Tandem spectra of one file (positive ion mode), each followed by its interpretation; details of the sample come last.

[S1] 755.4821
195.0030,100% C3H9NaO6P+
755.4838,50% C39H73NaO10P+ precursor
81.0699,6% C6H9+
115.0868,6%
197.0807,6% C10H13O4+
What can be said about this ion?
Ion C39H73NaO10P+, likely [M+Na]+ of C39H73O10P; structure open. It comes off at 21.7 min.

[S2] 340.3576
340.3571,100% C22H46NO+ precursor
338.3412,12%
84.0805,7% C5H10N+
83.0859,7% C6H11+
97.1019,4% C7H13+
70.0657,4% C4H8N+
81.0696,3% C6H9+
95.0855,3% C7H11+
71.0856,2% C5H11+
100.0753,2% C5H10NO+
Best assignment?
Ion C22H46NO+, likely [M+H]+ of C22H45NO; structure open. It comes off at 21.4 min.
Ranked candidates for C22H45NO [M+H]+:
- 2-(icos-1-enylamino)ethanol, CCCCCCCCCCCCCCCCCCC=CNCCO 0.12
- 3-(nonadec-1-enylamino)propan-1-ol, CCCCCCCCCCCCCCCCCC=CNCCCO 0.06
- docos-13-enyl(oxido)azanium, CCCCCCCCC=CCCCCCCCCCCCC[NH2+][O-] 0.05
- Docosanamide, CCCCCCCCCCCCCCCCCCCCCC(N)=O 0.04
- other 0.73

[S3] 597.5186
115.0867,100% C5H11N2O+
597.5203,81% C35H69N2O5+ precursor
116.0710,28% C5H10NO2+
70.0649,25% C4H8N+
133.0988,8%
83.0861,5% C6H11+
Identity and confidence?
[M+H]+ of C35H68N2O5; a weak lead is 5-amino-2-(9-undecanoyloxynonadecanoylamino)pentanoic acid, CCCCCCCCCCC(=O)OC(CCCCCCCCCC)CCCCCCCC(=O)NC(CCCN)C(=O)O or something close to it. It comes off at 21.8 min.

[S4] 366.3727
366.3727,100% C24H48NO+ precursor
349.3470,20% C24H45O+ loss of NH3
83.0857,18% C6H11+
97.1008,16% C7H13+
95.0855,12% C7H11+
69.0704,9% C5H9+
135.1175,9% C10H15+
121.1010,8% C9H13+
81.0699,8% C6H9+
100.0762,6% C5H10NO+
111.0802,6% C7H11O+
107.0860,6% C8H11+
97.0646,5% C6H9O+
109.1012,5% C8H13+
114.0917,5% C6H12NO+
128.1077,5% C7H14NO+
71.0849,5% C5H11+
125.0960,4% C8H13O+
Which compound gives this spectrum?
Ion C24H48NO+, likely [M+H]+ of C24H47NO; structure open. It comes off at 20.2 min.

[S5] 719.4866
547.4710,100% C35H63O4+
548.4749,32%
95.0852,20% C7H11+
121.1010,17% C9H13+
135.1166,16% C10H15+
311.2576,15% C19H35O3+
83.0856,13% C6H11+
81.0694,13% C6H9+
237.2210,12% C16H29O+
97.1011,11% C7H13+
109.1009,9% C8H13+
123.1169,9% C9H15+
111.1167,8% C8H15+
93.0697,7% C7H9+
219.2105,7% C16H27+
137.1319,7% C10H17+
107.0850,6% C8H11+
149.1315,6% C11H17+
Annotation?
Best ion formula, uncertain: C38H72O10P+. It comes off at 20.1 min.

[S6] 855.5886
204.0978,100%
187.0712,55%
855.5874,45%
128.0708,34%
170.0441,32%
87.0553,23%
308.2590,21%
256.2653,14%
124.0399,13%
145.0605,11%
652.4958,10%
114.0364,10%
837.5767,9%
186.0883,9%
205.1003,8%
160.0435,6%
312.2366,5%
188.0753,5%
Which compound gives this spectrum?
Low-mass fragments fit 145.0605 C5H9N2O3+, 128.0708 C6H10NO2+, 124.0399 C6H6NO2+, 87.0553 C3H7N2O+. No formula scored well. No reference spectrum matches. It comes off at 20.2 min.

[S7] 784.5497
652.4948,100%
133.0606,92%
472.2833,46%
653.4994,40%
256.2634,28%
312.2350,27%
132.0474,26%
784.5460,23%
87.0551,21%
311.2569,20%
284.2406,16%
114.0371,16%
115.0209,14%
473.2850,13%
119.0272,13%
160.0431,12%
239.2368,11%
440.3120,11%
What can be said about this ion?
Low-mass fragments fit 87.0551 C3H7N2O+. No formula scored well. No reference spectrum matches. It comes off at 20.3 min.

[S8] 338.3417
338.3417,100% C22H44NO+ precursor
83.0858,24% C6H11+
321.3156,19% C22H41O+ loss of NH3
97.1012,16% C7H13+
95.0857,14% C7H11+
69.0694,14% C5H9+
100.0761,12% C5H10NO+
109.1016,9% C8H13+
121.1015,9% C9H13+
93.0696,8% C7H9+
97.0651,8% C6H9O+
303.3056,8% C22H39+ loss of H2O + NH3
81.0700,8% C6H9+
114.0909,8% C6H12NO+
111.1168,7% C8H15+
135.1169,7% C10H15+
111.0808,7% C7H11O+
107.0851,6% C8H11+
Annotation?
Ion C22H44NO+, likely [M+H]+ of C22H43NO; structure open. It comes off at 20.6 min.

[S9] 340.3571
340.3575,100% C22H46NO+ precursor
338.3424,21%
83.0852,11% C6H11+
97.1016,8% C7H13+
84.0812,8% C5H10N+
69.0705,5% C5H9+
85.1008,4% C6H13+
70.0655,4% C4H8N+
95.0852,4% C7H11+
Which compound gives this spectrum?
Ion C22H46NO+, likely [M+H]+ of C22H45NO; structure open. It comes off at 21.1 min.
Ranked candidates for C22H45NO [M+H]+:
- Docosanamide, CCCCCCCCCCCCCCCCCCCCCC(N)=O 0.06
- CCCCCCCCCCCCCCCCCCCCCCN=O (in silico) 0.05
- 2-(icos-1-enylamino)ethanol, CCCCCCCCCCCCCCCCCCC=CNCCO 0.05
- other 0.84

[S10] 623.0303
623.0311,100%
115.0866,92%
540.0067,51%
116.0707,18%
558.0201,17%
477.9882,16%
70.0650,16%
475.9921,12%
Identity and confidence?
Low-mass fragments fit 116.0707 C5H10NO2+, 115.0866 C5H11N2O+, 70.0650 C4H8N+. Often a marker: 70.0650 (proline immonium); isomers are possible. No formula scored well. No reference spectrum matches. It comes off at 21.6 min.

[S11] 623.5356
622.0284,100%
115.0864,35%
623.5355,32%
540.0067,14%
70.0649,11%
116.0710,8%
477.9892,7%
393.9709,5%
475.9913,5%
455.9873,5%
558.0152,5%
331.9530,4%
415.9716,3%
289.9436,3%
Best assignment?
Best ion formula, uncertain: C37H71N2O5+. This spectrum alone may not be enough to confirm it. Some main peaks are unassigned, so the spectrum may be mixed. It comes off at 21.7 min.

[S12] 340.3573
340.3573,100% C22H46NO+ precursor
338.3409,15%
83.0856,7% C6H11+
84.0809,6% C5H10N+
70.0649,5% C4H8N+
69.0701,5% C5H9+
97.1006,5% C7H13+
81.0689,4% C6H9+
321.3143,3%
95.0854,3% C7H11+
Which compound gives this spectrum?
Ion C22H46NO+, likely [M+H]+ of C22H45NO; structure open. It comes off at 21.4 min.
Ranked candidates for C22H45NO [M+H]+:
- Docosanamide, CCCCCCCCCCCCCCCCCCCCCC(N)=O 0.18
- 3-(nonadec-1-enylamino)propan-1-ol, CCCCCCCCCCCCCCCCCC=CNCCCO 0.05
- 2-(icos-1-enylamino)ethanol, CCCCCCCCCCCCCCCCCCC=CNCCO 0.04
- other 0.73

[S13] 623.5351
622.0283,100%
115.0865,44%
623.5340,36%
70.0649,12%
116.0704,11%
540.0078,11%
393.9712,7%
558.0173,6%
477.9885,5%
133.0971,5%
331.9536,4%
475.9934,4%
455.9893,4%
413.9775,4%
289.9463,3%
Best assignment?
Best ion formula, uncertain: C37H71N2O5+. This spectrum alone may not be enough to confirm it. It comes off at 21.7 min.

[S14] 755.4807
195.0032,100% C3H9NaO6P+
755.4838,50% C39H73NaO10P+ precursor
197.0800,5% C10H13O4+
95.0848,5% C7H11+
What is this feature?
Ion C39H73NaO10P+, likely [M+Na]+ of C39H73O10P; structure open. It comes off at 21.8 min.

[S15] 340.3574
340.3571,100% C22H46NO+ precursor
338.3421,26%
84.0814,7% C5H10N+
83.0858,7% C6H11+
97.1009,7% C7H13+
69.0696,6% C5H9+
95.0854,5% C7H11+
321.3141,5%
111.1169,4% C8H15+
97.0648,4% C6H9O+
Best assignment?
Ion C22H46NO+, likely [M+H]+ of C22H45NO; structure open. It comes off at 21.3 min.
Ranked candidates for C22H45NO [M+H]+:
- Docosanamide, CCCCCCCCCCCCCCCCCCCCCC(N)=O 0.30
- other 0.70

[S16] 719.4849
547.4703,100% C35H63O4+
548.4753,34%
95.0855,21% C7H11+
121.1002,20% C9H13+
81.0695,19% C6H9+
135.1163,19% C10H15+
311.2583,17% C19H35O3+
97.1007,16% C7H13+
237.2205,14% C16H29O+
83.0854,13% C6H11+
123.1170,11% C9H15+
219.2104,11% C16H27+
109.1006,10% C8H13+
111.1166,7% C8H15+
69.0697,7% C5H9+
149.1326,7% C11H17+
93.0702,6% C7H9+
549.4775,5%
Identity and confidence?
Best ion formula, uncertain: C38H72O10P+. It comes off at 20.2 min.

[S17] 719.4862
547.4702,100% C35H63O4+
548.4743,34%
121.1015,19% C9H13+
135.1164,19% C10H15+
97.1010,18% C7H13+
95.0852,16% C7H11+
311.2589,14% C19H35O3+
81.0695,14% C6H9+
109.1010,12% C8H13+
123.1172,11% C9H15+
83.0854,11% C6H11+
237.2215,10% C16H29O+
149.1321,8% C11H17+
577.5193,7% C37H69O4+
107.0852,7% C8H11+
111.1168,7% C8H15+
219.2103,7% C16H27+
137.1323,6% C10H17+
Best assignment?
Best ion formula, uncertain: C38H72O10P+. It comes off at 20.3 min.

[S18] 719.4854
547.4713,100% C35H63O4+
548.4747,36%
95.0852,22% C7H11+
81.0697,18% C6H9+
311.2589,17% C19H35O3+
121.1016,16% C9H13+
135.1163,16% C10H15+
237.2204,14% C16H29O+
83.0851,13% C6H11+
109.1015,13% C8H13+
97.1009,11% C7H13+
123.1163,9% C9H15+
577.5213,7%
219.2114,7% C16H27+
149.1320,7% C11H17+
549.4791,6%
137.1315,5% C10H17+
93.0694,5% C7H9+
Which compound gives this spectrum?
Best ion formula, uncertain: C38H72O10P+. It comes off at 20.2 min.

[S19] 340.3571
340.3575,100% C22H46NO+ precursor
88.0756,14% C4H10NO+
102.0912,10% C5H12NO+
338.3421,6%
116.1069,3% C6H14NO+
83.0853,3% C6H11+
74.0600,3% C3H8NO+
97.1010,2% C7H13+
95.0852,2% C7H11+
85.1009,2% C6H13+
130.1224,2% C7H16NO+
100.0757,2% C5H10NO+
71.0853,2% C5H11+
114.0910,1% C6H12NO+
69.0699,1% C5H9+
321.3154,1%
81.0697,1% C6H9+
144.1378,1% C8H18NO+
Annotation?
[M+H]+ of C22H45NO; probably Docosanamide, CCCCCCCCCCCCCCCCCCCCCC(N)=O or a near isomer. Likely class: Fatty Acyls. It comes off at 20.2 min.
Ranked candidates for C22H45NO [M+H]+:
- Docosanamide, CCCCCCCCCCCCCCCCCCCCCC(N)=O 0.70
- other 0.30

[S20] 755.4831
195.0033,100% C3H9NaO6P+
755.4834,60% C39H73NaO10P+ precursor
176.9929,6% C3H7NaO5P+
95.0858,5% C7H11+
Annotation?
Ion C39H73NaO10P+, likely [M+Na]+ of C39H73O10P; structure open. Likely class: Glycerophospholipids. It comes off at 21.8 min.

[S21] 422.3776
422.3787,100% C30H48N+ precursor
336.2693,26% C24H34N+ loss of C6H14
134.0961,21% C9H12N+
148.1123,14% C10H14N+
337.2730,8%
162.1282,5% C11H16N+
350.2836,4% C25H36N+ loss of C5H12
120.0814,3% C8H10N+
106.0653,2% C7H8N+
176.1421,2%
Identity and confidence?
Ion C30H48N+, likely [M+H]+ of C30H47N; structure open. Likely class: Benzene and substituted derivatives. It comes off at 21.5 min.

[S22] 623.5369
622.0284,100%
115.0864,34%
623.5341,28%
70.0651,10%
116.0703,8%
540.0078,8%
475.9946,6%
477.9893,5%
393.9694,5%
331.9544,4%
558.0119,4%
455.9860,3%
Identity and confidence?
Best ion formula, uncertain: C37H71N2O5+. This spectrum alone may not be enough to confirm it. Some main peaks are unassigned, so the spectrum may be mixed. It comes off at 21.7 min.

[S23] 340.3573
340.3578,100% C22H46NO+ precursor
338.3413,15%
84.0807,8% C5H10N+
83.0855,8% C6H11+
97.1013,5% C7H13+
69.0694,4% C5H9+
321.3144,4%
70.0656,4% C4H8N+
95.0854,3% C7H11+
81.0697,3% C6H9+
What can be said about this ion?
Best ion formula, uncertain: C22H46NO+. It comes off at 21.1 min.
Ranked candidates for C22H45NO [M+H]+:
- Docosanamide, CCCCCCCCCCCCCCCCCCCCCC(N)=O 0.17
- other 0.83

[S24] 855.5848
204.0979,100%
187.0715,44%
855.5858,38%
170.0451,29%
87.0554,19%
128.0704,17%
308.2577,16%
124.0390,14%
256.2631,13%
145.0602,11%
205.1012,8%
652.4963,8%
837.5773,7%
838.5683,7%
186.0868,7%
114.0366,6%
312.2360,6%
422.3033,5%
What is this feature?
Low-mass fragments fit 145.0602 C5H9N2O3+, 128.0704 C6H10NO2+, 124.0390 C6H6NO2+, 87.0554 C3H7N2O+. No formula scored well. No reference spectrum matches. It comes off at 20.2 min.

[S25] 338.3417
338.3419,100% C22H44NO+ precursor
83.0854,20% C6H11+
321.3149,19% C22H41O+ loss of NH3
97.1012,18% C7H13+
95.0857,13% C7H11+
69.0700,12% C5H9+
100.0763,11% C5H10NO+
114.0906,10% C6H12NO+
81.0697,10% C6H9+
102.0911,9% C5H12NO+
109.1019,8% C8H13+
88.0755,8% C4H10NO+
135.1177,8% C10H15+
107.0855,8% C8H11+
93.0693,8% C7H9+
121.1013,7% C9H13+
111.0813,7% C7H11O+
97.0649,6% C6H9O+
What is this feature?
Ion C22H44NO+, likely [M+H]+ of C22H43NO; structure open. It comes off at 20.4 min.

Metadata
Organism or sample type: Pseudoalteromonas
Acquired on: impact II
Preparation in this study: Ethyl acetate extraction of cultures (solid phase extraction C18 for Burkholderia); reverse phase C18 LC-MS on a Bruker impact II, positive electrospray; sulfadimethoxine internal standard.
Material: bacterial culture from coral isolate
Extract: dried (lyophilized) material
Tags: microbeMAAST, Burkholderia, Virbrio
Repository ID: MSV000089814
